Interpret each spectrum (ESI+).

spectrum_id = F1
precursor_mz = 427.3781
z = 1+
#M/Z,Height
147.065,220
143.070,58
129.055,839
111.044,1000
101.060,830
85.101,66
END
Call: Ion C26H51O4+, likely [M+H]+ of C26H50O4; structure open. It comes off at 640 s.
Candidates for C26H50O4 [M+H]+, with the chance of each: 21% bis(8-methylnonyl) hexanedioate, CC(C)CCCCCCCOC(=O)CCCCC(=O)OCCCCCCCC(C)C; 8% didecyl hexanedioate, CCCCCCCCCCOC(=O)CCCCC(=O)OCCCCCCCCCC; 3% bis(5-methyl-2-propan-2-ylhexyl) hexanedioate, CC(C)CCC(COC(=O)CCCCC(=O)OCC(CCC(C)C)C(C)C)C(C)C; 68% other
Annotated peaks: 85.101: C6H13+; 101.060: C5H9O2+; 111.044: C6H7O2+; 129.055: C6H9O3+; 143.070: C7H11O3+; 147.065: C6H11O4+

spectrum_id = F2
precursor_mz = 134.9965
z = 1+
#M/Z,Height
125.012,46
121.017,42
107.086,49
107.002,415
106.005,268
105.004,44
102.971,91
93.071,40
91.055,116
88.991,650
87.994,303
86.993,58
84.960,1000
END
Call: Reads as calcium adduct ion (CaC2H7O4+). It comes off at 642 s.

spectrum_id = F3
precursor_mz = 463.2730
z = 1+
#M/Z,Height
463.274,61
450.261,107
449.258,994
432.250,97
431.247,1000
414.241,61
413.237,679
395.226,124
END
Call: Ranked ion formulas (unconfirmed): C23H43O7S+ 0.11. Neutral losses: CH4O to 431.247. It comes off at 642 s.

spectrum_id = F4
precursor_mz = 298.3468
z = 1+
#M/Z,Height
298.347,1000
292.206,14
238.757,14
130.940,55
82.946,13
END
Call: Ion formula probably C20H44N+. It comes off at 646 s.

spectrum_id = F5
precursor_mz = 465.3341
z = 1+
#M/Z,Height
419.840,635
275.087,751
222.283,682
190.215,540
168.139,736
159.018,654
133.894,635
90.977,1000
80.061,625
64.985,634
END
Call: Composition C26H50KO4+; not identified further. This ion alone may not settle the call. Some main peaks are unassigned, so the spectrum may be mixed. It comes off at 646 s.

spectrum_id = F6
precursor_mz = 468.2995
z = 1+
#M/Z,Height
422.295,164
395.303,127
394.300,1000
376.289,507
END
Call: Neutral losses: CH2O2 to 422.295, C2H2O3 to 394.300. It comes off at 647 s.

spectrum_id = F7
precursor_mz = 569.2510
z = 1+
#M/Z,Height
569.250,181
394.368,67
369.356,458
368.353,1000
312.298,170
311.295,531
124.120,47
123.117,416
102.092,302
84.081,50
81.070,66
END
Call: By mass alone: 123.117 C9H15+, 102.092 C5H12NO+, 81.070 C6H9+. It comes off at 647 s.

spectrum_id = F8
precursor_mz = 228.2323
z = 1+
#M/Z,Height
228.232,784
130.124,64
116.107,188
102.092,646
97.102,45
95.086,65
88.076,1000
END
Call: Likely Tetradecanamide, CCCCCCCCCCCCCC(N)=O or a close isomer (C14H29NO, [M+H]+). Likely class: Fatty Acyls. It comes off at 649 s.
Candidates for C14H29NO [M+H]+, with the chance of each: 41% Tetradecanamide, CCCCCCCCCCCCCC(N)=O; 59% other
Annotated peaks: 88.076: C4H10NO+ (loss of C10H20); 95.086: C7H11+ (loss of C7H19NO); 97.102: C7H13+ (loss of C7H17NO); 102.092: C5H12NO+ (loss of C9H18); 116.107: C6H14NO+ (loss of C8H16); 130.124: C7H16NO+ (loss of C7H14); 228.232: precursor

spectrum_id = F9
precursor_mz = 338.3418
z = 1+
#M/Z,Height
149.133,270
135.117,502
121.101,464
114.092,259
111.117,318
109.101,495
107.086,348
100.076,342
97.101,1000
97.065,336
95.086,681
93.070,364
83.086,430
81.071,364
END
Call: Ion C22H44NO+, likely [M+H]+ of C22H43NO; structure open. Likely class: Fatty Acyls. It comes off at 649 s.
Annotated peaks: 81.071: C6H9+; 83.086: C6H11+; 93.070: C7H9+; 95.086: C7H11+; 97.065: C6H9O+; 97.101: C7H13+; 100.076: C5H10NO+; 107.086: C8H11+; 109.101: C8H13+; 111.117: C8H15+; 114.092: C6H12NO+; 121.101: C9H13+; 135.117: C10H15+; 149.133: C11H17+ (loss of C11H27NO)

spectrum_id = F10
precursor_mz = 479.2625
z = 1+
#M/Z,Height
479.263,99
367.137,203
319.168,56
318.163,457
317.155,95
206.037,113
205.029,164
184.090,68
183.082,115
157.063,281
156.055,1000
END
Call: Ion formula probably C25H44NaO3S2+. It comes off at 649 s.
Annotated peaks: 157.063: C9H10NaO+; 317.155: C17H26NaO2S+ (loss of C8H18OS); 318.163: C17H27NaO2S+•; 367.137: C17H28NaO3S2+ (loss of C8H16); 479.263: precursor

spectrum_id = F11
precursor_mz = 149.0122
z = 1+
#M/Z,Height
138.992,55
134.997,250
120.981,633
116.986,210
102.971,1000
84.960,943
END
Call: Likely inorganic or metal-containing ion. It comes off at 650 s.

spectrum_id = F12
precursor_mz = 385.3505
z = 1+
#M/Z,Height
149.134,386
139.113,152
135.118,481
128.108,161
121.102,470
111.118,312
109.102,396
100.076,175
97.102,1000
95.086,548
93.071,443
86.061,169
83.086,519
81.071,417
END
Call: Ion C23H46NO3+, likely [M+H]+ of C23H45NO3; structure open. What was isolated is the M+1 isotope of that ion. It comes off at 650 s.

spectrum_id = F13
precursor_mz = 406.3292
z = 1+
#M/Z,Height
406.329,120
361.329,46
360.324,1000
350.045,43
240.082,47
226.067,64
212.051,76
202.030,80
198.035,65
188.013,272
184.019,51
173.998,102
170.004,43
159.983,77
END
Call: Ion formula probably C23H45NNaO3+. A better scan would help confirm this. It comes off at 651 s.
Candidates for C23H45NO3 [M+Na]+, with the chance of each: 21% Serinolamide A, CCCCCCCCCCCCCC=CCCC(=O)N(C)C(CO)COC; 3% 11-(dodecanoylamino)undecanoic acid, CCCCCCCCCCCC(=O)NCCCCCCCCCCC(=O)O; 76% other
Annotated peaks: 360.324: C22H43NNaO+ (loss of CH2O2); 406.329: precursor

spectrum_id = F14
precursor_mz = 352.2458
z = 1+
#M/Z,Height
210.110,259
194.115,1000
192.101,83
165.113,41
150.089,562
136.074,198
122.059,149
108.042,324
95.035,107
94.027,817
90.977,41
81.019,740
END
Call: Ion C18H35NNaO4+, likely [M+Na]+ of C18H35NO4; structure open. It comes off at 652 s.
Candidates for C18H35NO4 [M+Na]+, with the chance of each: 19% CCCCCCCCC1OOC(CCCCCCCC(N)=O)O1 (in silico); 81% other
Annotated peaks: 81.019: CH5O4+; 94.027: C3H5NNaO+; 95.035: C2H7O4+; 108.042: C4H7NNaO+; 122.059: C5H9NNaO+; 136.074: C6H11NNaO+; 150.089: C7H13NNaO+; 165.113: C7H17O4+ (loss of C11H18NNa); 192.101: C9H15NNaO2+ (loss of C9H20O2); 194.115: C9H17NNaO2+ (loss of C9H18O2); 210.110: C9H17NNaO3+ (loss of C9H18O)

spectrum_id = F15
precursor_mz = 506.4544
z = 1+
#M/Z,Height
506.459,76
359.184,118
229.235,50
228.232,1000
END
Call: Ion formula probably C30H61NNaO3+. This ion alone may not settle the call. It comes off at 652 s.
Annotated peaks: 228.232: C14H30NO+; 506.459: precursor

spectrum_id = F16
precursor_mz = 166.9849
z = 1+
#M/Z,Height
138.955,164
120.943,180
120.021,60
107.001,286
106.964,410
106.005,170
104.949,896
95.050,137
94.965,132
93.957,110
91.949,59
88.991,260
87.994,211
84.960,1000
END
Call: Likely inorganic or metal-containing ion. It comes off at 652 s.

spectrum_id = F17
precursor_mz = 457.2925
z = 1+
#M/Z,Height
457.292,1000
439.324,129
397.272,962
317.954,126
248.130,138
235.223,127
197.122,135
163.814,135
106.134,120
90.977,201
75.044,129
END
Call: Neutral losses: C2H4O2 to 397.272. By mass alone: 75.044 C3H7O2+. It comes off at 655 s.

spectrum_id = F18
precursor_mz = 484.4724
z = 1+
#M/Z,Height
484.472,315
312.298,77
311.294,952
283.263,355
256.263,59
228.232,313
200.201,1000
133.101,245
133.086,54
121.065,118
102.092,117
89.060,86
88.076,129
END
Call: Ion formula probably C30H62NO3+. A better scan would help confirm this. It comes off at 656 s.
Annotated peaks: 88.076: C4H10NO+; 102.092: C5H12NO+; 121.065: C8H9O+; 133.101: C10H13+; 200.201: C12H26NO+; 228.232: C14H30NO+; 256.263: C16H34NO+; 283.263: C18H35O2+; 311.294: C20H39O2+ (loss of C10H23NO); 484.472: precursor

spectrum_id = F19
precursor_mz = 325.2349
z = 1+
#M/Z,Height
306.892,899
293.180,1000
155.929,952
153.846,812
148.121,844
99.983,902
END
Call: Composition C17H34NaO4+; not identified further. This ion alone may not settle the call. Some main peaks are unassigned, so the spectrum may be mixed. It comes off at 656 s.

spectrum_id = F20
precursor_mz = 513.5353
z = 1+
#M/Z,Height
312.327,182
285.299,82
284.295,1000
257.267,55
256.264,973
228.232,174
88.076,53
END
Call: Ranked ion formulas (unconfirmed): C32H69N2O2+ 0.81. If right, neutral C32H68N2O2, [M+H]+. If C32H69N2O2+: fragment formulas: 312.327 C20H42NO+, 284.295 C18H38NO+, 256.264 C16H34NO+, 228.232 C14H30NO+, 88.076 C4H10NO+. It comes off at 656 s.

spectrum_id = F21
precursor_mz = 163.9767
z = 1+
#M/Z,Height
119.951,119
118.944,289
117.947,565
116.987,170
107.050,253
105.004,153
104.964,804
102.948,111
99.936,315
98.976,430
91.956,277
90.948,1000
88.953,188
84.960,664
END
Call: Likely inorganic or metal-containing ion. It comes off at 657 s.

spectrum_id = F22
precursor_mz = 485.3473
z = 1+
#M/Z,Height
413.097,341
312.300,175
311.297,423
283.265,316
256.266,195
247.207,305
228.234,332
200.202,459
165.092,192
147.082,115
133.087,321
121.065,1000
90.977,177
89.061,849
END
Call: Ion formula probably C27H49O7+. It comes off at 659 s.
Candidates for C27H48O7 [M+H]+, with the chance of each: 13% CCCCCCCCCc1ccc(OCCOCCOCCOCCOCCOCCO)cc1; 4% CCCCCCCCCc1ccccc1OCCOCCOCCOCCOCCOCCO; 3% CCCCCCCCCc1ccc(C(O)COCCOCCOCCOCCOCCO)cc1; 80% other
Annotated peaks: 121.065: C8H9O+; 165.092: C10H13O2+; 247.207: C17H27O+

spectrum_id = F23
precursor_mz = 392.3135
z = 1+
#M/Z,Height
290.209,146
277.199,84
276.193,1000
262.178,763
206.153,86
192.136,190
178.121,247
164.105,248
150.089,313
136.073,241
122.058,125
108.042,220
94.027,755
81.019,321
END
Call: Ion C22H43NNaO3+, likely [M+Na]+ of C22H43NO3; structure open. It comes off at 663 s.
Annotated peaks: 94.027: C3H5NNaO+; 108.042: C4H7NNaO+; 122.058: C5H9NNaO+; 136.073: C6H11NNaO+; 150.089: C7H13NNaO+; 164.105: C8H15NNaO+; 178.121: C9H17NNaO+; 192.136: C10H19NNaO+; 262.178: C14H25NNaO2+ (loss of C8H18O); 276.193: C15H27NNaO2+ (loss of C7H16O); 290.209: C16H29NNaO2+ (loss of C6H14O)

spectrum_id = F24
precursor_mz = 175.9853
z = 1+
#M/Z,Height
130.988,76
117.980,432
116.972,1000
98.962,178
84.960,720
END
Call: Likely inorganic or metal-containing ion. It comes off at 666 s.

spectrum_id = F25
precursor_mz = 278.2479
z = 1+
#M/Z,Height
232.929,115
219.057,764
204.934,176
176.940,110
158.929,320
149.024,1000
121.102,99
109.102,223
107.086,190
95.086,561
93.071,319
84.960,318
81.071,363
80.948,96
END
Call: Ion formula probably C18H32NO+. Some main peaks are unassigned, so the spectrum may be mixed. It comes off at 669 s.

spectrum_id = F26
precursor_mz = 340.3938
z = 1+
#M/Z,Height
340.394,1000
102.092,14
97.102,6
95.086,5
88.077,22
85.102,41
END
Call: Ion formula probably C23H50N+. It comes off at 669 s.
Annotated peaks: 85.102: C6H13+; 97.102: C7H13+; 340.394: precursor

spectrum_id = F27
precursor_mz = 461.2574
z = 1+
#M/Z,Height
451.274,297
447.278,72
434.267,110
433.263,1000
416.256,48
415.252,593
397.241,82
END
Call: Ranked ion formulas (unconfirmed): C23H41O7S+ 0.09. Neutral losses: CO to 433.263, CH2O2 to 415.252. It comes off at 671 s.

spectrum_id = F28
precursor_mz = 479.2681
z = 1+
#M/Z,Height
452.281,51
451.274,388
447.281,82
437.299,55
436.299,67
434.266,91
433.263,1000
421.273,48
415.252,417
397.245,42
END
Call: Neutral losses: CO to 451.274, CH2O2 to 433.263, CH2O2 + H2O to 415.252. It comes off at 672 s.

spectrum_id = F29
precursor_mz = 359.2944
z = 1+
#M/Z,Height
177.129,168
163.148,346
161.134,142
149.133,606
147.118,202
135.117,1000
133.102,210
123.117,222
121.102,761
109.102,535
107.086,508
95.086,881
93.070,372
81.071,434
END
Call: [M+H-H2O]+ of C24H40O3; best candidate, uncertain: Lithocholic acid, CC(CCC(=O)O)C1CCC2C3CCC4CC(O)CCC4(C)C3CCC12C. It comes off at 673 s.
Candidates for C24H40O3 [M+H-H2O]+, with the chance of each: 60% Lithocholic acid, CC(CCC(=O)O)C1CCC2C3CCC4CC(O)CCC4(C)C3CCC12C; 4% CC(CCC(=O)O)C1CCC2C3CCC4CCCC(O)C4(C)C3CCC12C; 3% 7alpha-Hydroxy-5beta-cholan-24-oic Acid, CC(CCC(=O)O)C1CCC2C3C(O)CC4CCCCC4(C)C3CCC12C; 33% other
Annotated peaks: 81.071: C6H9+; 93.070: C7H9+; 95.086: C7H11+; 107.086: C8H11+; 109.102: C8H13+; 121.102: C9H13+; 123.117: C9H15+; 133.102: C10H13+; 135.117: C10H15+; 147.118: C11H15+; 149.133: C11H17+; 161.134: C12H17+ (loss of C12H22O2); 163.148: C12H19+ (loss of C12H20O2)

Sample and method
Instrument: Thermo Fusion
Material: metabolite standards
Run type: standard
Study: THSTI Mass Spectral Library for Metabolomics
